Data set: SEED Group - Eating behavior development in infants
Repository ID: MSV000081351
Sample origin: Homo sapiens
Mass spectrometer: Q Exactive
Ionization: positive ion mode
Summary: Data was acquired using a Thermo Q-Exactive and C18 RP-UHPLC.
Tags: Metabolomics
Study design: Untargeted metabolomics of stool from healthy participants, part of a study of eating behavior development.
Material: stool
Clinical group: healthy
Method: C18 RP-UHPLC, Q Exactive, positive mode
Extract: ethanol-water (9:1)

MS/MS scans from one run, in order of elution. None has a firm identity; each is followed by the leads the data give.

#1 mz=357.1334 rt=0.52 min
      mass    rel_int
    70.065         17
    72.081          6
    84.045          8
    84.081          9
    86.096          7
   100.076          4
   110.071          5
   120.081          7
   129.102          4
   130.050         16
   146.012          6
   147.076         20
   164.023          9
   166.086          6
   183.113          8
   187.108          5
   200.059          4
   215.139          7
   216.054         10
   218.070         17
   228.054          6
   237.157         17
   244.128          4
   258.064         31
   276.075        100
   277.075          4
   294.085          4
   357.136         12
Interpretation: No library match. No formula scored well. By mass alone: 147.076 C5H11N2O3+, 130.050 C5H8NO3+, 120.081 C8H10N+, 110.071 C5H8N3+, 86.096 C5H12N+, 84.081 C5H10N+, 84.045 C4H6NO+, 72.081 C4H10N+, 70.065 C4H8N+. Often a marker: 70.065 (proline immonium); isomers are possible.

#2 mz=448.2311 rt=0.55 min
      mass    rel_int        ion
    70.065         29   C4H8N+
    72.081         36  C4H10N+
    84.081         17  C5H10N+
    85.028         13  C4H5O2+
    86.097         26  C5H12N+
   116.071         67 C5H10NO2+
   122.060         14  C7H8NO+
   127.087         32 C6H11N2O+
   150.091         17 C9H12NO+
   169.097         20 C8H13N2O2+
   170.081         27 C8H12NO3+
   183.113         24 C9H15N2O2+
   188.092         24 C8H14NO4+
   198.112         14 C10H16NO3+
   201.069         16   C16H9+
   215.085         14  C17H11+
   216.123         50 C10H18NO4+
   221.129        100 C12H17N2O2+
   249.123         95
   251.139         14 C13H19N2O3+
   265.118         18
   269.149         55 C13H21N2O4+
   279.133         23
   287.160         13 C13H23N2O5+
   297.144         23 C14H21N2O5+
   364.187         84 C18H26N3O5+
   394.197         15 C19H28N3O6+
   412.210         13 C19H30N3O7+
Interpretation: Likely formula C19H33N3O9 ([M+H]+, ion C19H34N3O9+). Estimated probability 0.87.
Candidates for C19H33N3O9 [M+H]+, with the chance of each: 0.18 CC(NC(=O)C(NCC(=O)C(O)C(O)C(O)CO)C(C)C)C(=O)N1CCCC1C(=O)O (in silico) | 0.82 other

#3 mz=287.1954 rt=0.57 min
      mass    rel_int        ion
    70.065         71   C4H8N+
    72.081         37  C4H10N+
    84.081         43  C5H10N+
    86.096        100  C5H12N+
    89.060         13
    98.096         11  C6H12N+
   100.076         48 C5H10NO+
   110.071         17
   116.071         24 C5H10NO2+
   128.071         24 C6H10NO2+
   140.071         25 C7H10NO2+
   141.102         15 C7H13N2O+
   142.123         20 C8H16NO+
   144.102         19 C7H14NO2+
   145.133         12 C7H17N2O+
   159.149         35 C8H19N2O+
   171.149         56 C9H19N2O+
   173.092         15 C7H13N2O3+
   175.120         16
   185.165         19 C10H21N2O+
   196.133         39 C11H18NO2+
   200.037         22
   213.160         46 C11H21N2O2+
   215.139         29 C10H19N2O3+
   241.063         30
   259.074         33
   269.185         22 C14H25N2O3+
   287.196         89 precursor
Interpretation: Ion formula probably C14H27N2O4+. Estimated probability 0.63.

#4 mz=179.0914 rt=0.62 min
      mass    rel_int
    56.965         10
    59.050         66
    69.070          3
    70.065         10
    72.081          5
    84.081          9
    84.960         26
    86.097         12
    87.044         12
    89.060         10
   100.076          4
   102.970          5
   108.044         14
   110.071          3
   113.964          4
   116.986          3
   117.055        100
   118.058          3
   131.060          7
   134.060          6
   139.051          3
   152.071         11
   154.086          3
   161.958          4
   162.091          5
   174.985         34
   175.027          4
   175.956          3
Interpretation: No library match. No formula scored well. By mass alone: 131.060 C8H7N2+, 117.055 C5H9O3+, 89.060 C4H9O2+, 87.044 C4H7O2+, 86.097 C5H12N+, 84.081 C5H10N+, 70.065 C4H8N+, 59.050 C3H7O+.

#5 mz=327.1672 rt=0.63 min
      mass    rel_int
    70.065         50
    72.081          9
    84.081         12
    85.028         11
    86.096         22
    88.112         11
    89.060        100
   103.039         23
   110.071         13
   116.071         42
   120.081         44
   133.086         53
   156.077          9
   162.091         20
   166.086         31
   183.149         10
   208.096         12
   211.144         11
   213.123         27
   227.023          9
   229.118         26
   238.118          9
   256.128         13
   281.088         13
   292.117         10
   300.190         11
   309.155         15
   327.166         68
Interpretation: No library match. Tentative formulas, best first: C14H23N4O5+ 0.29. By mass alone: 120.081 C8H10N+, 116.071 C5H10NO2+, 103.039 C4H7O3+, 89.060 C4H9O2+, 88.112 C5H14N+, 86.096 C5H12N+, 85.028 C4H5O2+, 84.081 C5H10N+, 72.081 C4H10N+, 70.065 C4H8N+. Often a marker: 120.081 (phenylalanine immonium), 89.060 (polyethylene glycol unit), 86.096 (leucine or isoleucine immonium); isomers are possible.

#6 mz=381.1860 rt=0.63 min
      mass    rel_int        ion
    70.065         25   C4H8N+
    72.081         12  C4H10N+
    84.044         11  C4H6NO+
    84.081         17  C5H10N+
    85.029         46  C4H5O2+
    86.096         44  C5H12N+
    97.065          9   C6H9O+
   102.055         13 C4H8NO2+
   116.071         13 C5H10NO2+
   120.081         27  C8H10N+
   130.086         11 C6H12NO2+
   132.102         28 C6H14NO2+
   136.076         20 C8H10NO+
   173.129         19 C8H17N2O2+
   195.111         31
   197.128         11 C10H17N2O2+
   199.096          9 C10H15O4+
   201.124         11 C9H17N2O3+
   209.126        100
   216.067         20
   219.134         21 C9H19N2O4+
   243.133         10 C11H19N2O4+
   249.135         39 C14H19NO3+•
   261.143          9 C11H21N2O5+
   277.129         10 C12H21O7+
   297.144         52 C14H21N2O5+
   364.160         11 C15H26NO9+
   381.187         16 precursor
Interpretation: Likely formula C15H28N2O9 ([M+H]+, ion C15H29N2O9+). Class: Carboxylic acids and derivatives. A better scan would help confirm this. Estimated probability 0.87.

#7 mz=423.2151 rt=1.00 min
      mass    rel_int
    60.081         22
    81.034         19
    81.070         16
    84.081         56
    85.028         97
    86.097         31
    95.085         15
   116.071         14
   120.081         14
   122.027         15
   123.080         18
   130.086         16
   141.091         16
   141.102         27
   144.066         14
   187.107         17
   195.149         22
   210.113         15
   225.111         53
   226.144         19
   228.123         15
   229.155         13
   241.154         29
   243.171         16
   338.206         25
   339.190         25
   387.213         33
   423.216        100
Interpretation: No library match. Tentative formulas, best first: C18H35N2O7S+ 0.24. By mass alone: 144.066 C6H10NO3+, 141.102 C7H13N2O+, 141.091 C8H13O2+, 120.081 C8H10N+, 116.071 C5H10NO2+, 95.085 C7H11+, 86.097 C5H12N+, 85.028 C4H5O2+, 84.081 C5H10N+, 81.070 C6H9+, 81.034 C5H5O+, 60.081 C3H10N+. Often a marker: 86.097 (leucine or isoleucine immonium), 85.028 (the acylcarnitine marker), 84.081 (lysine or pipecolate immonium); isomers are possible.

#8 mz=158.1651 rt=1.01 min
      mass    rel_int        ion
    55.935         27
    56.965         10
    58.066         11   C3H8N+
    70.065         64   C4H8N+
    72.081        100  C4H10N+
    78.997          7
    84.081         79  C5H10N+
    84.960          6
    86.096         35  C5H12N+
    88.968          8
    89.107         89 C4H13N2+
    97.008         39
    98.096         21  C6H12N+
   106.992         39
   111.968          7
   112.076          7
   112.112         10  C7H14N+
   115.123         10 C6H15N2+
   125.002         91
   125.961          7
   128.951         29
   130.065         11
   132.081         20
   135.945         14
   142.123         14
   146.961         20
   153.956         11
   158.165          8 precursor
Interpretation: Likely formula C8H19N3 ([M+H]+, ion C8H20N3+). Estimated probability 0.85.
Candidates for C8H19N3 [M+H]+, with the chance of each: 0.12 NCC=CCNCCCCN (in silico) | 0.07 N'-[3-(aziridin-1-yl)propyl]propane-1,3-diamine, NCCCNCCCN1CC1 | 0.81 other

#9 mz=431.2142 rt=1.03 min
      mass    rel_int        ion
    55.055          4    C4H7+
    70.065         40   C4H8N+
    72.081        100  C4H10N+
    84.081         10  C5H10N+
    86.096         36  C5H12N+
    87.044          5  C4H7O2+
    89.060         32  C4H9O2+
   101.070          3
   110.071          6  C5H8N3+
   116.071         49 C5H10NO2+
   126.054          6 C6H8NO2+
   128.070          3
   133.086         19
   152.082          3
   158.093          3
   177.112          4
   197.128          4
   198.087          3
   199.071         29 C8H11N2O4+
   203.102         16 C8H15N2O4+
   215.140         15 C10H19N2O3+
   217.083         18 C11H11N3O2+•
   218.093          3
   229.156          6 C11H21N2O3+
   270.146          6 C12H20N3O4+
   271.128          4
   298.138         26 C13H20N3O5+
   305.137          4
Interpretation: Likely formula C18H30N4O8 ([M+H]+, ion C18H31N4O8+). Estimated probability 0.77.

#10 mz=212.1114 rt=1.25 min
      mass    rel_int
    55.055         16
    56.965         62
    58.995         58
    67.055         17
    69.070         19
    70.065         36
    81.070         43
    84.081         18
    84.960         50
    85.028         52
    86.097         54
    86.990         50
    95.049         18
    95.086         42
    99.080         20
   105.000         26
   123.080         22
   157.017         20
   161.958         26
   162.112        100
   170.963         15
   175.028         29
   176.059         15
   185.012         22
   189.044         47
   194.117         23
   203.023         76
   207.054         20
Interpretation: Ion formula probably C7H18NO6+. This spectrum alone may not be enough to confirm it.

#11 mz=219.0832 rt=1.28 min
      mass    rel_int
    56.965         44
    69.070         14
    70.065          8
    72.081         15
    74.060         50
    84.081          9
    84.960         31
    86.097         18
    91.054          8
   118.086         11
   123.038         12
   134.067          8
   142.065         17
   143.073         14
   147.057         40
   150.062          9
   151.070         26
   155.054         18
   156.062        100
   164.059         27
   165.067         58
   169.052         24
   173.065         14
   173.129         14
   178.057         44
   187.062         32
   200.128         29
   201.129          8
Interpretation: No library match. No formula scored well. By mass alone: 142.065 C10H8N+, 91.054 C7H7+, 69.070 C5H9+.

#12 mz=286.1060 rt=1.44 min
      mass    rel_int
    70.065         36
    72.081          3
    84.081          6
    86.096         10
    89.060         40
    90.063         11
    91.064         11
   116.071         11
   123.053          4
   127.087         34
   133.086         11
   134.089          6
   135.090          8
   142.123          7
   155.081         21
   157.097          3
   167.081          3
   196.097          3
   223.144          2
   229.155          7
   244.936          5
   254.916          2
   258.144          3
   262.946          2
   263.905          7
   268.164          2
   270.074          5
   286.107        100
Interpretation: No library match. No formula scored well. By mass alone: 116.071 C5H10NO2+, 89.060 C4H9O2+, 86.096 C5H12N+, 84.081 C5H10N+, 72.081 C4H10N+, 70.065 C4H8N+. Often a marker: 89.060 (polyethylene glycol unit), 86.096 (leucine or isoleucine immonium), 70.065 (proline immonium); isomers are possible.

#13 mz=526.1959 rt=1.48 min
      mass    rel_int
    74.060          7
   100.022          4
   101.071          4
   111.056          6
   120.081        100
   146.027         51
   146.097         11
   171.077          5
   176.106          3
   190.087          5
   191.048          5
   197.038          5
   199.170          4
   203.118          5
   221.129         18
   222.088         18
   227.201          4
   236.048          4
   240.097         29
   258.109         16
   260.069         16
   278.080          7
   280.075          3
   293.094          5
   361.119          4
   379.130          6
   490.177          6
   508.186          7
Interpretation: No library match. Tentative formulas, best first: C22H32N5O8S+ 0.13. By mass alone: 146.097 C10H12N+, 120.081 C8H10N+, 111.056 C5H7N2O+, 74.060 C3H8NO+. Often a marker: 120.081 (phenylalanine immonium); isomers are possible.

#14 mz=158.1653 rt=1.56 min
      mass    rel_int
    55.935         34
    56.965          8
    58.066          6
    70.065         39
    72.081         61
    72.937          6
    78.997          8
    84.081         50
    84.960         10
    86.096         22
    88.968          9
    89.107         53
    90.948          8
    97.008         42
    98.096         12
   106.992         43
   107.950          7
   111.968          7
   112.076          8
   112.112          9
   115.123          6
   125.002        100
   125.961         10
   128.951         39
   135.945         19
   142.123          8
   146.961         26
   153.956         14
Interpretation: Likely formula C8H19N3 ([M+H]+, ion C8H20N3+). Much of the strong signal is not assigned to this ion.

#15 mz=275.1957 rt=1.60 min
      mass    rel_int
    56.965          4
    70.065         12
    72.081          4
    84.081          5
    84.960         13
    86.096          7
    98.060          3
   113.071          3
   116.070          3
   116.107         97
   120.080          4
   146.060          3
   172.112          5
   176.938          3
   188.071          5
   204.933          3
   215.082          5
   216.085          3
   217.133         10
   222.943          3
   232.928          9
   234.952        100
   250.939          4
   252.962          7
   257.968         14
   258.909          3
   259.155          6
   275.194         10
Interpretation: Likely formula C13H26N2O4 ([M+H]+, ion C13H27N2O4+).

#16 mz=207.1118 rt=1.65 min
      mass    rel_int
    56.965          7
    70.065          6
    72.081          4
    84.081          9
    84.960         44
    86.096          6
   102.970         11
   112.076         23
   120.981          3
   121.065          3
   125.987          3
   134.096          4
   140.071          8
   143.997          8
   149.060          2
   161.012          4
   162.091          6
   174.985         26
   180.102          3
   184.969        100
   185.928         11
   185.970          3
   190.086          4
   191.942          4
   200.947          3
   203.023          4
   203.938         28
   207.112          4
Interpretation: Ion formula probably C11H15N2O2+. A better scan would help confirm this. Much of the strong signal is not assigned to this ion.

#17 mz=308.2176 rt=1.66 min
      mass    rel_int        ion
    70.065         64   C4H8N+
    72.081         60  C4H10N+
    84.044         29  C4H6NO+
    84.081         85  C5H10N+
    84.960         23
    86.096         70  C5H12N+
    98.096         26  C6H12N+
   112.112         45  C7H14N+
   120.081         27  C8H10N+
   128.070         20 C6H10NO2+
   129.139         50 C7H17N2+
   130.086         21 C6H12NO2+
   164.107         56 C10H14NO+
   170.165         20 C9H20N3+
   181.017         52
   185.128         30
   188.176         21 C9H22N3O+
   199.028        100
   216.123         33 C10H18NO4+
   224.176         49 C12H22N3O+
   225.122         21
   233.013         45
   234.133         26 C10H20NO5+
   239.160         30 C9H23N2O5+
   261.008         44
   262.989         98
   272.197         20 C13H26N3O3+
   281.000         70
Interpretation: Ion formula probably C13H30N3O5+. This ion alone may not settle the call. Estimated probability 0.67.

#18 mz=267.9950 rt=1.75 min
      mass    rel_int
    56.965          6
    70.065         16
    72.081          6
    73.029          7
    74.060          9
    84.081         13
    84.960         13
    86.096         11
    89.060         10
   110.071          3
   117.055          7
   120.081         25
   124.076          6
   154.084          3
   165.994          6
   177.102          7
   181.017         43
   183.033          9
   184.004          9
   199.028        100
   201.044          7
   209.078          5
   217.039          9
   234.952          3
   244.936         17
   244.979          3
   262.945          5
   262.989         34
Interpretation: Reads as metal adduct ion. Estimated probability 0.72.

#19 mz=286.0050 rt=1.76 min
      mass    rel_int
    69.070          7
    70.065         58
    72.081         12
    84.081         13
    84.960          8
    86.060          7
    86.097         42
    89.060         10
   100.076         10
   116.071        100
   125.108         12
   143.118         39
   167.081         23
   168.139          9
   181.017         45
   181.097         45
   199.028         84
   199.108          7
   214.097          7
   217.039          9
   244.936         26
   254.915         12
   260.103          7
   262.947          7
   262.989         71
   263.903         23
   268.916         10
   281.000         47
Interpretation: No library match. No formula scored well. By mass alone: 84.081 C5H10N+, 72.081 C4H10N+, 70.065 C4H8N+, 69.070 C5H9+. Often a marker: 70.065 (proline immonium); isomers are possible.
